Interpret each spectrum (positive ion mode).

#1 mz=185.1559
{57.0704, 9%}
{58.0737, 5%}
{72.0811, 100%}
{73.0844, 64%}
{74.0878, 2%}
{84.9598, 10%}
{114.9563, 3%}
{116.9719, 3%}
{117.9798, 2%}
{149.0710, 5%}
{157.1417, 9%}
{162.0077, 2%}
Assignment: Small ions: 57.0704 C4H9+. Retention 3.0 min.

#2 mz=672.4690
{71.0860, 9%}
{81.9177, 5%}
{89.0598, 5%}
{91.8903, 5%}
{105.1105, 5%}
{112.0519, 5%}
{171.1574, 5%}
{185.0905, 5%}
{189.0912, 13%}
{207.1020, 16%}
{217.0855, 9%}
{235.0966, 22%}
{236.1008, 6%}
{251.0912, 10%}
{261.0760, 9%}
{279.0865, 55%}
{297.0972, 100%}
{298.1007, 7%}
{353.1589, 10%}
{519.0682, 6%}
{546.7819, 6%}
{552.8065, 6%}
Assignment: Small ions: 89.0598 C4H9O2+, 71.0860 C5H11+. Retention 7.2 min.

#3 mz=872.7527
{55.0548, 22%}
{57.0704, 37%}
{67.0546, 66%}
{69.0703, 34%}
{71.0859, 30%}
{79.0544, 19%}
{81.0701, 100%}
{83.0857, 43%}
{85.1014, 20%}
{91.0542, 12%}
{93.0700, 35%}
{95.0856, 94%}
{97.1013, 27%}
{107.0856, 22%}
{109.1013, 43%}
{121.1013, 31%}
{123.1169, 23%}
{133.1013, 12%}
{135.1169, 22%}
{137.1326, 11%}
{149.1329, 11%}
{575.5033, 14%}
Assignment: Small ions: 149.1329 C11H17+, 137.1326 C10H17+, 135.1169 C10H15+, 133.1013 C10H13+, 123.1169 C9H15+, 121.1013 C9H13+, 109.1013 C8H13+, 107.0856 C8H11+, 97.1013 C7H13+, 95.0856 C7H11+, 93.0700 C7H9+, 91.0542 C7H7+, 85.1014 C6H13+, 83.0857 C6H11+, 81.0701 C6H9+, 79.0544 C6H7+, 71.0859 C5H11+, 69.0703 C5H9+, 67.0546 C5H7+, 57.0704 C4H9+. Retention 7.7 min.

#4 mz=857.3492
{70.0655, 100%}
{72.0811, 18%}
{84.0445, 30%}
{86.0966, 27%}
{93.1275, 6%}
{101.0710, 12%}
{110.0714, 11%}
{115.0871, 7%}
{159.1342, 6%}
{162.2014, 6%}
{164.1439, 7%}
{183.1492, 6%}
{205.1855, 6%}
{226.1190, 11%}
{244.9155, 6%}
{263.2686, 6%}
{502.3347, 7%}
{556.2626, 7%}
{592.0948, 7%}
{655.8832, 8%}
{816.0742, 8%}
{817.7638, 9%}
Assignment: Small ions: 164.1439 C11H18N+, 115.0871 C5H11N2O+, 110.0714 C5H8N3+, 101.0710 C4H9N2O+, 86.0966 C5H12N+, 84.0445 C4H6NO+, 72.0811 C4H10N+, 70.0655 C4H8N+. Possible markers: 86.0966 (leucine or isoleucine immonium), 84.0445 (glutamate or glutamine fragment), 70.0655 (proline immonium). Retention 4.6 min.

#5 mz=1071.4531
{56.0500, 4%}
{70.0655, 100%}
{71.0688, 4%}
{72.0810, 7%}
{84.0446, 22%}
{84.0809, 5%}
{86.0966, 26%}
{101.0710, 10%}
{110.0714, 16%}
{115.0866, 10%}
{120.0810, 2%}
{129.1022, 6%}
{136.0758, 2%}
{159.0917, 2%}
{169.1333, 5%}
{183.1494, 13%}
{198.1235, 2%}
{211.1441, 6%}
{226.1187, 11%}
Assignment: Small ions: 129.1022 C6H13N2O+, 115.0866 C5H11N2O+, 110.0714 C5H8N3+, 101.0710 C4H9N2O+, 86.0966 C5H12N+, 84.0446 C4H6NO+, 72.0810 C4H10N+, 70.0655 C4H8N+. Possible markers: 110.0714 (histidine immonium), 86.0966 (leucine or isoleucine immonium), 84.0446 (glutamate or glutamine fragment). Retention 4.0 min.

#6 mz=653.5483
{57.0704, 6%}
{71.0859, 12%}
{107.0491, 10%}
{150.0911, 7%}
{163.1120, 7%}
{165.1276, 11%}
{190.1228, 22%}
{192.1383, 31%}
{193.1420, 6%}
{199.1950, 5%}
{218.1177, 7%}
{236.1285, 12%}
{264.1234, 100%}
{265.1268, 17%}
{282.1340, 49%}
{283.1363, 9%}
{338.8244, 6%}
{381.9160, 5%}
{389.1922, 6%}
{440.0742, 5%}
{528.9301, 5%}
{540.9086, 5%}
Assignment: Small ions: 165.1276 C11H17O+, 163.1120 C11H15O+, 150.0911 C9H12NO+, 107.0491 C7H7O+, 71.0859 C5H11+. Retention 8.0 min.

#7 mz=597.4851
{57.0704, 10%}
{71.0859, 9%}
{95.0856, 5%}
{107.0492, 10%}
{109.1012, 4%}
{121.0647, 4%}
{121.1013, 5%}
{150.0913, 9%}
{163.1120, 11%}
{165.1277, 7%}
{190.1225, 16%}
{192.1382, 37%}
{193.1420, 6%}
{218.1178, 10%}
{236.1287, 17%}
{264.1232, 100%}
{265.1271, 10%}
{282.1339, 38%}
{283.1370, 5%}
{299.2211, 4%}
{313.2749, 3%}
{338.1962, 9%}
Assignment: Small ions: 165.1277 C11H17O+, 163.1120 C11H15O+, 150.0913 C9H12NO+, 107.0492 C7H7O+, 71.0859 C5H11+. Ranked ion formulas (unconfirmed): C34H65N2O6+ 0.11. Retention 7.6 min.

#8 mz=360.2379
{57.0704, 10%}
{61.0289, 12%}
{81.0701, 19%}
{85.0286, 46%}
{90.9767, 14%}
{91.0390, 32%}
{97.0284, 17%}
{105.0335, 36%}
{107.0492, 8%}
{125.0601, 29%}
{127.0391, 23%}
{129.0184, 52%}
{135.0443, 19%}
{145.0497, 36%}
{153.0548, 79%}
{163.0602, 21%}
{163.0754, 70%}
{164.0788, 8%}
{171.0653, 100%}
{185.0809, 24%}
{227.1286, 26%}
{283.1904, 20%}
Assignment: Best ion formula, uncertain: C18H34NO6+. Retention 5.6 min.
Peak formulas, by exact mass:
m/z 283.1904 C16H27O4+ (C2H7NO2 lost)
m/z 227.1286 C12H19O4+ (C6H15NO2 lost)
m/z 185.0809 C9H13O4+ (C9H21NO2 lost)
m/z 171.0653 C8H11O4+ (C10H23NO2 lost)
m/z 163.0754 C10H11O2+ (C8H23NO4 lost)
m/z 163.0602 C6H11O5+ (C12H23NO lost)
m/z 153.0548 C8H9O3+
m/z 145.0497 C6H9O4+
m/z 135.0443 C8H7O2+
m/z 129.0184 C5H5O4+
m/z 127.0391 C6H7O3+
m/z 125.0601 C7H9O2+
m/z 107.0492 C7H7O+
m/z 105.0335 C7H5O+
m/z 97.0284 C5H5O2+
m/z 91.0390 C3H7O3+
m/z 85.0286 C4H5O2+
m/z 81.0701 C6H9+
m/z 61.0289 C2H5O2+
m/z 57.0704 C4H9+

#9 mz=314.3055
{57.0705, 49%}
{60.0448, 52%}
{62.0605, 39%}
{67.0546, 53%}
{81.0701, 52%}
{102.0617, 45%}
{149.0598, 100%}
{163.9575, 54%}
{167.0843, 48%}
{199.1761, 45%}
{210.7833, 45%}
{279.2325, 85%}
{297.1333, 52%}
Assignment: Best ion formula, uncertain: C19H40NO2+. Retention 5.5 min.

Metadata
Species: Homo sapiens
Mass spectrometer: Q Exactive
Material: human milk
